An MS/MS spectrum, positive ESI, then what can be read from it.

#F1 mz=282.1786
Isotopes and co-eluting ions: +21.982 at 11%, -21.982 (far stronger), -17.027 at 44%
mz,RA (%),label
70.065,48.2,C4H8N+
78.014,41.1,
151.084,75.5,C6H12N2NaO+
169.094,49.6,C6H14N2NaO2+
282.180,100.0,C12H25N3NaO3+ (precursor)
Likely formula C12H25N3O3 ([M+Na]+, ion C12H25N3NaO3+). Class: Carboxylic acids and derivatives. A better scan would help confirm this. (p = 0.93). Observed at 11.2 min. CE 50.

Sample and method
Organism or sample type: Escherichia coli
Mass spectrometer: Thermo Orbitrap Exploris 240
Dose: 4x MIC
Strain: clinical isolate
Time: 0 h
Material: culture supernatant
Project: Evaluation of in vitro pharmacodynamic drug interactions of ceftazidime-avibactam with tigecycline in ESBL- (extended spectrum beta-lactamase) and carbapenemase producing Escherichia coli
